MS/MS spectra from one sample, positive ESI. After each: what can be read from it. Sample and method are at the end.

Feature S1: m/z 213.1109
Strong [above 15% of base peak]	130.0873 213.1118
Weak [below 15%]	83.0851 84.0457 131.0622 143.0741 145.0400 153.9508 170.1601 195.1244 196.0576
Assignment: By mass alone: 83.0851 C6H11+. RT = 13.2 min

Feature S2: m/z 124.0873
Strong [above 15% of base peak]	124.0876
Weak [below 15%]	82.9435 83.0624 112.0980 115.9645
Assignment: Ion formula probably C6H10N3+. RT = 13.4 min

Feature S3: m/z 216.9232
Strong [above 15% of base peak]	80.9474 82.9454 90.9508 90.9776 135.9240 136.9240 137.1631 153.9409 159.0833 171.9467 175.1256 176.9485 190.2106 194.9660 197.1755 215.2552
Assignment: Likely inorganic or metal-containing ion. RT = 13.5 min

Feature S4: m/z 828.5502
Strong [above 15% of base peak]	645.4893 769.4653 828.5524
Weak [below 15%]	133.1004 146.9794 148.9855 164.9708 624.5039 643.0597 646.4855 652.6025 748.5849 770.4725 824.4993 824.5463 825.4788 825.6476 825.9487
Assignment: A weak lead: PC 38:6, C46H80NO8P, [M+Na]+. A better scan would help confirm this. RT = 13.5 min.
Annotated peaks: 133.1004: C10H13+; 164.9708: C5H3NaO3P+; 748.5849: C46H79NNaO5+ (HPO3 lost); 770.4725: C42H70NNaO8P+ (C4H10 lost); 828.5524: C46H80NNaO8P+ (precursor)

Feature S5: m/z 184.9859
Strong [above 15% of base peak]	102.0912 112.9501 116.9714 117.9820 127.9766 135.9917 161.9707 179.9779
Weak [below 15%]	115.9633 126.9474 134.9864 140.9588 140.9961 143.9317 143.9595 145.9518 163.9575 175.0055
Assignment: Likely inorganic or metal-containing ion. RT = 13.4 min

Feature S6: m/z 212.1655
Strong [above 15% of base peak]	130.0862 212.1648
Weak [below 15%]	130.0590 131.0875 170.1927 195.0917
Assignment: Tentatively 1-(cyclohexylamino)cyclopentane-1-carboxylic acid, O=C(O)C1(NC2CCCCC2)CCCC1 or a related isomer (C12H21NO2, [M+H]+). RT = 13.8 min.
Annotated peaks: 130.0862: C6H12NO2+ (C6H10 lost); 212.1648: C12H22NO2+ (precursor)
Candidates for C12H21NO2 [M+H]+, with the chance of each: 1-(cyclohexylamino)cyclopentane-1-carboxylic acid, O=C(O)C1(NC2CCCCC2)CCCC1 (37%); something else (63%)

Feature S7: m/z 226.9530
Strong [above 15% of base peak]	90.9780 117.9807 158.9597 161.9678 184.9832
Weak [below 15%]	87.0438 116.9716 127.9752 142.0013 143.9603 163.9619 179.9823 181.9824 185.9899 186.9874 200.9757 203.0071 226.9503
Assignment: Likely inorganic or metal-containing ion. RT = 13.4 min

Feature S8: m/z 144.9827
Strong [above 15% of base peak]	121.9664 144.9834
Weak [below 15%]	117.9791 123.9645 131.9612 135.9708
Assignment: Likely inorganic or metal-containing ion. RT = 13.2 min

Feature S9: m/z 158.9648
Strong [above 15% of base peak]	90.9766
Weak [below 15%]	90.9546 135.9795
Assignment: Reads as salt cluster ion (C2H2O4Na3+). A better scan would help confirm this. RT = 13.9 min

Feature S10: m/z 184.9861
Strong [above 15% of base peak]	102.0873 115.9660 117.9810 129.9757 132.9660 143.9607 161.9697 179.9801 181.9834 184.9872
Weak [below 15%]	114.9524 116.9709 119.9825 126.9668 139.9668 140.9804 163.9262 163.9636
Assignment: Likely inorganic or metal-containing ion. RT = 13.9 min

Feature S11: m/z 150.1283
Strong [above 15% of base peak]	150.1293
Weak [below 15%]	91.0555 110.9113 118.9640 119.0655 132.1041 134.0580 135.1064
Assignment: Ion formula probably C10H16N+. RT = 13.3 min

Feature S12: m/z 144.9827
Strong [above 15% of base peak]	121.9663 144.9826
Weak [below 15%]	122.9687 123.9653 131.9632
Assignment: Likely inorganic or metal-containing ion. RT = 13.7 min

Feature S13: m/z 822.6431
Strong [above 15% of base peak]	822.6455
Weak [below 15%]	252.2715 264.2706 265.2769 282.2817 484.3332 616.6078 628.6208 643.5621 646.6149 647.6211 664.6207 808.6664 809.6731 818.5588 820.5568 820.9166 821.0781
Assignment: The ion is C46H89NNaO9+. Another ion of the same compound would help confirm this. RT = 13.3 min

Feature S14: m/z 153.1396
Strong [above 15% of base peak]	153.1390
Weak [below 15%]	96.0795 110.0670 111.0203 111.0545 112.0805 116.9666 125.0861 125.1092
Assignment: Ion formula probably C9H17N2+. RT = 13.5 min

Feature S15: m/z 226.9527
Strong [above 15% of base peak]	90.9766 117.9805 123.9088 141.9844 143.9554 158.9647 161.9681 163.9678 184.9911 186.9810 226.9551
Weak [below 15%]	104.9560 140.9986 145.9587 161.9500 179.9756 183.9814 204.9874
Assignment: Likely inorganic or metal-containing ion. RT = 13.9 min

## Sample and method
Source: Mus musculus
MS platform: Bruker impact HD (Q-TOF)
Preparation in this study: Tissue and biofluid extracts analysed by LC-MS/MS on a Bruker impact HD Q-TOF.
Time: embryonic day 17.5
Material: maternal brain
Treatment: saline (vehicle control)
Study: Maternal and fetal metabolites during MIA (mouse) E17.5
